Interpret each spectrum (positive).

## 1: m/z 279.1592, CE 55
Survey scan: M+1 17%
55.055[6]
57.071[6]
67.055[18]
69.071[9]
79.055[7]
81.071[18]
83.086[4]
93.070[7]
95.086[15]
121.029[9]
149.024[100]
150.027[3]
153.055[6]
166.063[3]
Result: Likely formula C16H22O4 ([M+H]+, ion C16H23O4+). Class: Benzene and substituted derivatives. (p = 0.95). Elutes at 787 s.
Peak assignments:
  55.055 C4H7+
  57.071 C4H9+
  67.055 C5H7+
  69.071 C5H9+
  79.055 C6H7+
  81.071 C6H9+ (loss of C10H14O4)
  93.070 C7H9+ (loss of C9H14O4)
  95.086 C7H11+ (loss of C9H12O4)
  121.029 C7H5O2+ (loss of C9H18O2)
  149.024 C8H5O3+ (loss of C8H18O)
  153.055 C8H9O3+ (loss of C8H14O)
Ranked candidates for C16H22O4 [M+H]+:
  Dibutyl phthalate, CCCCOC(=O)c1ccccc1C(=O)OCCCC, p=0.30
  Diisobutyl phthalate, CC(C)COC(=O)c1ccccc1C(=O)OCC(C)C, p=0.08
  something else, p=0.62

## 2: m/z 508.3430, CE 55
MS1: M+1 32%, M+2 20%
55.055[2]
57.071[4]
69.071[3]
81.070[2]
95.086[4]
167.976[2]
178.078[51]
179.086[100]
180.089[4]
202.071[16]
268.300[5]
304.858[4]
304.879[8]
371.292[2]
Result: Tentative composition C32H46NO4+. Class: Fluorenes. (p = 0.74). Elutes at 783 s.
Peak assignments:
  178.078 C14H10+•
  179.086 C14H11+

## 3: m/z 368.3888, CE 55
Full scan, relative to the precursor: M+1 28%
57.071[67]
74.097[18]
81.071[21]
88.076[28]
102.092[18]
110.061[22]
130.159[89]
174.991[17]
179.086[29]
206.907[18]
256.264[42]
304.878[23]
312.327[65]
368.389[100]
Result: Likely formula C24H49NO ([M+H]+, ion C24H50NO+). Elutes at 789 s.

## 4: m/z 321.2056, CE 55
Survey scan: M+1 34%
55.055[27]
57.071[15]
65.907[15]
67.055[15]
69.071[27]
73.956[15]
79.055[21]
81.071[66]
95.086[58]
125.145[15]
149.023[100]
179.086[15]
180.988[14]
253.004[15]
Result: Tentative composition C19H29O4+. (p = 0.61). Elutes at 790 s.
Peak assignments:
  55.055 C4H7+
  57.071 C4H9+
  67.055 C5H7+
  69.071 C5H9+
  79.055 C6H7+
  81.071 C6H9+
  95.086 C7H11+
  149.023 C8H5O3+ (loss of C11H24O)

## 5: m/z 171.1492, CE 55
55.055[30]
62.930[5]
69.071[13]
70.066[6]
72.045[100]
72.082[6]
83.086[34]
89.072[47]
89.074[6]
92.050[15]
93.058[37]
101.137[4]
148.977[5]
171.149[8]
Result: Likely formula C9H18N2O ([M+H]+, ion C9H19N2O+). (p = 0.88). Elutes at 786 s.
Peak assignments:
  55.055 C4H7+ (loss of C5H12N2O)
  69.071 C5H9+ (loss of C4H10N2O)
  70.066 C4H8N+ (loss of C5H11NO)
  72.045 C3H6NO+ (loss of C6H13N)
  72.082 C4H10N+ (loss of C5H9NO)
  83.086 C6H11+ (loss of C3H8N2O)
  89.072 C3H9N2O+ (loss of C6H10)
  92.050 C6H6N+ (loss of C3H13NO)
  93.058 C6H7N+•
  171.149 C9H19N2O+ precursor
Ranked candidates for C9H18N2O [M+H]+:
  3-Cyclohexyl-1,1-dimethylurea, CN(C)C(=O)NC1CCCCC1, p=0.17
  something else, p=0.83

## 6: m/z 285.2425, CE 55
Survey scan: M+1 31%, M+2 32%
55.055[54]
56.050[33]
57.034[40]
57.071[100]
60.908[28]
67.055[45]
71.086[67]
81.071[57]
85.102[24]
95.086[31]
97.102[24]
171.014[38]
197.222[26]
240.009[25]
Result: Likely formula C17H32O3 ([M+H]+, ion C17H33O3+). (p = 0.81). Elutes at 793 s.
Peak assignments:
  55.055 C4H7+
  57.034 C3H5O+
  57.071 C4H9+
  67.055 C5H7+
  71.086 C5H11+
  81.071 C6H9+
  85.102 C6H13+
  95.086 C7H11+ (loss of C10H22O3)
  97.102 C7H13+ (loss of C10H20O3)

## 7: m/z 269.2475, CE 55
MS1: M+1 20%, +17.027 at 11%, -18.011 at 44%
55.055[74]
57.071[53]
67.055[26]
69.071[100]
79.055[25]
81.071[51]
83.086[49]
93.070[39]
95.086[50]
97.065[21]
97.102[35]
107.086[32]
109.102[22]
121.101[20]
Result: Likely formula C17H32O2 ([M+H]+, ion C17H33O2+). (p = 0.74). Elutes at 789 s.
Peak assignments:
  55.055 C4H7+
  57.071 C4H9+
  67.055 C5H7+
  69.071 C5H9+
  79.055 C6H7+ (loss of C11H26O2)
  81.071 C6H9+ (loss of C11H24O2)
  83.086 C6H11+ (loss of C11H22O2)
  93.070 C7H9+ (loss of C10H24O2)
  95.086 C7H11+ (loss of C10H22O2)
  97.065 C6H9O+ (loss of C11H24O)
  97.102 C7H13+ (loss of C10H20O2)
  107.086 C8H11+ (loss of C9H22O2)
  109.102 C8H13+ (loss of C9H20O2)
  121.101 C9H13+ (loss of C8H20O2)

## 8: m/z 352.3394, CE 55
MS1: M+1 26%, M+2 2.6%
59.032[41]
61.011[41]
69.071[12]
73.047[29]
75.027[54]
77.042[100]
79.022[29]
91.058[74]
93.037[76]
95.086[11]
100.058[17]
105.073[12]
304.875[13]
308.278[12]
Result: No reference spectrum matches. No confident formula. By mass alone: 95.086 C7H11+, 69.071 C5H9+. Elutes at 793 s.

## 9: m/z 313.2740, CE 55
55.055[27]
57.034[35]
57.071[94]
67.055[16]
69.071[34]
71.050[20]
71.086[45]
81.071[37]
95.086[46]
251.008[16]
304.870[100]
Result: Composition C19H37O3+; not identified further. (p = 1.00). Elutes at 793 s.
Peak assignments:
  55.055 C4H7+
  57.034 C3H5O+
  57.071 C4H9+
  67.055 C5H7+
  69.071 C5H9+
  71.050 C4H7O+
  71.086 C5H11+
  81.071 C6H9+
  95.086 C7H11+

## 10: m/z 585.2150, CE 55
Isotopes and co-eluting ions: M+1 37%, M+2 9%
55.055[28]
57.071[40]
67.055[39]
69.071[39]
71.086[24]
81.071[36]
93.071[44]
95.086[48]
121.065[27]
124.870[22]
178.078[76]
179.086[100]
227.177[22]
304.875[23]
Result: Likely formula C35H34N2O4 ([M+K]+, ion C35H34KN2O4+). Another ion of the same compound would help confirm this. (p = 0.80). Elutes at 788 s.
Peak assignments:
  55.055 C4H7+
  57.071 C4H9+
  67.055 C5H7+
  69.071 C5H9+
  71.086 C5H11+
  81.071 C6H9+
  93.071 C7H9+
  95.086 C7H11+
  121.065 C8H9O+
  178.078 C14H10+•
  179.086 C14H11+
  227.177 C12H23N2O2+

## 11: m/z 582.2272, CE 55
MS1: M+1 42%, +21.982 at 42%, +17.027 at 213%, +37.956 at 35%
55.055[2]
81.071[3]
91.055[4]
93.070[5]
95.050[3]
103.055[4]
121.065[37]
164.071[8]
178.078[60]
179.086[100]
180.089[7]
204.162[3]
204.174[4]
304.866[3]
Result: Tentative composition C38H32NO5+. Class: Fluorenes. (p = 0.77). Elutes at 788 s.
Peak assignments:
  93.070 C7H9+
  103.055 C8H7+
  121.065 C8H9O+
  164.071 C9H10NO2+
  178.078 C14H10+•
  179.086 C14H11+

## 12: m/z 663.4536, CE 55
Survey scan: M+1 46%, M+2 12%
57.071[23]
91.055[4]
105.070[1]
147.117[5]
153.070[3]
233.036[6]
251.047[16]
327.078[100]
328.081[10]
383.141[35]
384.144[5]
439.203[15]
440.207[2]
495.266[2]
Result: Likely formula C42H63O4P ([M+H]+, ion C42H64O4P+). Elutes at 784 s.

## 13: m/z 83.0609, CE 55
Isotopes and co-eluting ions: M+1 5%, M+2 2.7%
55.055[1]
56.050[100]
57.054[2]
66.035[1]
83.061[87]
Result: Likely formula C4H6N2 ([M+H]+, ion C4H7N2+). (p = 0.83). Elutes at 787 s.
Peak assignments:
  56.050 C3H6N+ (loss of HCN)
  83.061 C4H7N2+ precursor
Ranked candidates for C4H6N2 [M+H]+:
  Fomepizole, Cc1cn[nH]c1, p=0.29
  4-methylimidazole, Cc1cnc[nH]1, p=0.08
  1-Methylimidazole, Cn1ccnc1, p=0.08
  2-Methylimidazole, Cc1ncc[nH]1, p=0.04
  something else, p=0.51

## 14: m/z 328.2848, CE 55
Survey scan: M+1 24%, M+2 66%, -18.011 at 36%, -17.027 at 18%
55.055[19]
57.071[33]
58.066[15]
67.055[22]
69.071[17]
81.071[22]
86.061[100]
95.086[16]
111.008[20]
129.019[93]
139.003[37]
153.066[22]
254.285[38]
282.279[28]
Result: Likely formula C19H37NO3 ([M+H]+, ion C19H38NO3+). (p = 0.77). Elutes at 784 s.
Peak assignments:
  55.055 C4H7+
  57.071 C4H9+
  58.066 C3H8N+
  67.055 C5H7+
  69.071 C5H9+
  81.071 C6H9+
  86.061 C4H8NO+
  95.086 C7H11+
  254.285 C17H36N+ (loss of C2H2O3)

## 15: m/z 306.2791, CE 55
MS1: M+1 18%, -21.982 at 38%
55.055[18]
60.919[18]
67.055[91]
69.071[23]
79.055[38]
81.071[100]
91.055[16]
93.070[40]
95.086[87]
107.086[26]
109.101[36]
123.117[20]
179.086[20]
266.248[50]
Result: Tentatively the lipid NAE 18:2 (C20H37NO2, [M+H-H2O]+). (p = 0.57). Elutes at 788 s.
Peak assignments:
  55.055 C4H7+
  67.055 C5H7+
  69.071 C5H9+
  79.055 C6H7+
  81.071 C6H9+
  91.055 C7H7+
  93.070 C7H9+
  95.086 C7H11+
  107.086 C8H11+ (loss of C12H25NO)
  109.101 C8H13+ (loss of C12H23NO)
  123.117 C9H15+ (loss of C11H21NO)

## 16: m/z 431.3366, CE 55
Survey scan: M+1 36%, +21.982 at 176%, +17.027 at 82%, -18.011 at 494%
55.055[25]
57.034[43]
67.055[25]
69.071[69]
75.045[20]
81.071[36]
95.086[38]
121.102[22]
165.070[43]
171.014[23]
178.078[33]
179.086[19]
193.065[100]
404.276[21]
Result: Tentative composition C24H47O6+. Elutes at 786 s.

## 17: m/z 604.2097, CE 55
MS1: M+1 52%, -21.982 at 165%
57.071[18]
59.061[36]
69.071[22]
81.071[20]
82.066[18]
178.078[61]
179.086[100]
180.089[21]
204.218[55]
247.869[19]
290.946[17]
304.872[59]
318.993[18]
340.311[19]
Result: Tentative composition C38H31NNaO5+. Another ion of the same compound would help confirm this. Elutes at 790 s.

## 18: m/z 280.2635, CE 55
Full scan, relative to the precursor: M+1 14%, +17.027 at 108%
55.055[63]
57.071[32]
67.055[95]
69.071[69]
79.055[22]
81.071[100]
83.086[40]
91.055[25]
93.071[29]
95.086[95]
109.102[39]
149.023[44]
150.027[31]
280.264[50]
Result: Tentatively the lipid FA 18:2 amide (C18H33NO, [M+H]+). (p = 0.62). Elutes at 784 s.
Peak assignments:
  55.055 C4H7+
  57.071 C4H9+
  67.055 C5H7+
  69.071 C5H9+
  79.055 C6H7+
  81.071 C6H9+ (loss of C12H25NO)
  83.086 C6H11+ (loss of C12H23NO)
  91.055 C7H7+ (loss of C11H27NO)
  93.071 C7H9+ (loss of C11H25NO)
  95.086 C7H11+ (loss of C11H23NO)
  109.102 C8H13+ (loss of C10H21NO)
  280.264 C18H34NO+ precursor

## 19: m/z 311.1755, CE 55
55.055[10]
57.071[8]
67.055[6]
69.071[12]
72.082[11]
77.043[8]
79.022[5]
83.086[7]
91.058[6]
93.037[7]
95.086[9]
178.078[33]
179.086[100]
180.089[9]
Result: Tentatively NCCCCNC(=O)OCC1c2ccccc2-c2ccccc21 or a related isomer (C19H22N2O2, [M+H]+). Class: Fluorenes. (p = 0.51) The spectrum may be mixed. Elutes at 791 s.
Peak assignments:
  55.055 C4H7+
  57.071 C4H9+
  67.055 C5H7+
  69.071 C5H9+
  72.082 C4H10N+
  83.086 C6H11+
  95.086 C7H11+
  178.078 C14H10+•
  179.086 C14H11+ (loss of C5H12N2O2)
Ranked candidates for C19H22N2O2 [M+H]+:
  NCCCCNC(=O)OCC1c2ccccc2-c2ccccc21, p=0.43
  something else, p=0.57

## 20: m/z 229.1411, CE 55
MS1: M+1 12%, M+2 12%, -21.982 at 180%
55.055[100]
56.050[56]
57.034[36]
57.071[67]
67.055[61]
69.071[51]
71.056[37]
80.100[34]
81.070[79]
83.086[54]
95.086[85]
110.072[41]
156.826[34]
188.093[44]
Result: Tentative composition C10H22NaO4+. (p = 0.51). Elutes at 789 s.
Peak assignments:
  55.055 C4H7+ (loss of C6H15NaO4)
  57.034 C3H5O+ (loss of C7H17NaO3)
  57.071 C4H9+ (loss of C6H13NaO4)
  67.055 C5H7+ (loss of C5H15NaO4)
  69.071 C5H9+ (loss of C5H13NaO4)
  81.070 C6H9+ (loss of C4H13NaO4)
  83.086 C6H11+ (loss of C4H11NaO4)
  95.086 C7H11+ (loss of C3H11NaO4)

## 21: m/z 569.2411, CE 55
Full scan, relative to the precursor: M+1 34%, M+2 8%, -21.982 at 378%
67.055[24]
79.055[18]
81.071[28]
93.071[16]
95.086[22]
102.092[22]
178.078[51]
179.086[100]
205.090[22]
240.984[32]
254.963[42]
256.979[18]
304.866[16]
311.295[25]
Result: Likely formula C35H34N2O4 ([M+Na]+, ion C35H34N2NaO4+). Another ion of the same compound would help confirm this. (p = 0.81). Elutes at 788 s.
Peak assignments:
  67.055 C5H7+
  79.055 C6H7+
  81.071 C6H9+
  93.071 C7H9+
  95.086 C7H11+
  102.092 C5H12NO+
  178.078 C14H10+•
  179.086 C14H11+
  205.090 C15H11N+•

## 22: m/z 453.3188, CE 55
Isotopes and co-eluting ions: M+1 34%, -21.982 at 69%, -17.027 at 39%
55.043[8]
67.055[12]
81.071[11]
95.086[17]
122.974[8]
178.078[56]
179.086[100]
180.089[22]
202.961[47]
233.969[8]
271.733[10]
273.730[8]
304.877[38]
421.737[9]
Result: Tentative composition C24H46NaO6+. Another ion of the same compound would help confirm this. Elutes at 784 s.

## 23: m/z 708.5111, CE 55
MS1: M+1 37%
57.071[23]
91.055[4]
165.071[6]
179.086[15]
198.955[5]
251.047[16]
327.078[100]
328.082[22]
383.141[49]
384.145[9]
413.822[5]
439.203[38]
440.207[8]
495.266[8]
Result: Tentative composition C44H71NO4P+. Elutes at 783 s.

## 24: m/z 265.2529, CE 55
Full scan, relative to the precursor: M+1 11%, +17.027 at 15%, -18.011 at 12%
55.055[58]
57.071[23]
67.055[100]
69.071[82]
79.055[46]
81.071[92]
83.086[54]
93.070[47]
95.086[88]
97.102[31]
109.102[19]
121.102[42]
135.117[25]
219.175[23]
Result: Likely formula C18H34O2 ([M+H-H2O]+, ion C18H33O+). Class: Fatty Acyls. (p = 0.88). Elutes at 791 s.
Peak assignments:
  55.055 C4H7+
  57.071 C4H9+
  67.055 C5H7+ (loss of C13H26O)
  69.071 C5H9+ (loss of C13H24O)
  79.055 C6H7+ (loss of C12H26O)
  81.071 C6H9+ (loss of C12H24O)
  83.086 C6H11+ (loss of C12H22O)
  93.070 C7H9+ (loss of C11H24O)
  95.086 C7H11+ (loss of C11H22O)
  97.102 C7H13+ (loss of C11H20O)
  109.102 C8H13+ (loss of C10H20O)
  121.102 C9H13+ (loss of C9H20O)
  135.117 C10H15+ (loss of C8H18O)

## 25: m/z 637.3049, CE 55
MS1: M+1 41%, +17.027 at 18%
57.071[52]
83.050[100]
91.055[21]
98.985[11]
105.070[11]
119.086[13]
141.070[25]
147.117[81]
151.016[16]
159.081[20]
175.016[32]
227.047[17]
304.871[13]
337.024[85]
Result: Tentative composition C33H51O8P2+. (p = 0.66). Elutes at 794 s.
Peak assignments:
  57.071 C4H9+
  83.050 C5H7O+
  91.055 C7H7+
  98.985 H4O4P+
  105.070 C8H9+
  119.086 C9H11+
  141.070 C11H9+
  147.117 C11H15+
  151.016 C4H8O4P+
  159.081 C11H11O+
  175.016 C6H8O4P+
  227.047 C10H12O4P+
Ranked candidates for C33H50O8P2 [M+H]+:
  CC(C)(C)c1ccc(OP2(=O)OCC3(CO2)COP(=O)(Oc2ccc(C(C)(C)C)cc2C(C)(C)C)OC3)c(C(C)(C)C)c1, p=0.49
  something else, p=0.51

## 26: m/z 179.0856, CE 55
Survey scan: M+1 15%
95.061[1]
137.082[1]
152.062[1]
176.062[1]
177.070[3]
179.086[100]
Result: Composition C14H11+; not identified further. May be an in-source fragment. Elutes at 792 s.

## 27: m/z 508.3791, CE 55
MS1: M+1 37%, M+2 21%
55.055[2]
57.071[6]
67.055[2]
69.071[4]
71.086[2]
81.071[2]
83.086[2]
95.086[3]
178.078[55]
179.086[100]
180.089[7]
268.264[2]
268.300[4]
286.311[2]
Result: Tentative composition C33H50NO3+. (p = 0.78). Elutes at 792 s.
Peak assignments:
  57.071 C4H9+
  178.078 C14H10+•
  179.086 C14H11+

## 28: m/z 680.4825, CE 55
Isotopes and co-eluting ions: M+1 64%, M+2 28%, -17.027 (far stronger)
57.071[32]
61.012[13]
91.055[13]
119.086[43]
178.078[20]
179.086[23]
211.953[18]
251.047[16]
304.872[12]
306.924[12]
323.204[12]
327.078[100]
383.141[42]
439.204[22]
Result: Tentative composition C42H67NO4P+. A better scan would help confirm this. Elutes at 793 s.

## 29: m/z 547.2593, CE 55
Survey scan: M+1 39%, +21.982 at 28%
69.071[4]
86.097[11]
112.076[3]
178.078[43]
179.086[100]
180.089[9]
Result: Tentative composition C35H35N2O4+. (p = 0.87). Elutes at 792 s.
Peak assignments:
  69.071 C5H9+
  86.097 C5H12N+
  178.078 C14H10+•
  179.086 C14H11+

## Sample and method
Organism or sample type: Bacteroides fragilis
MS platform: Thermo Q-Exactive HF
Material: microbial cells
Time: 24 h
Strain: ATCC 25285
Treatment: 13C-labelled inulin tracer
Method: Fmoc-derivatization-LC-HRMS
Sample metadata: sample source: Bacteroides fragilis cells
Data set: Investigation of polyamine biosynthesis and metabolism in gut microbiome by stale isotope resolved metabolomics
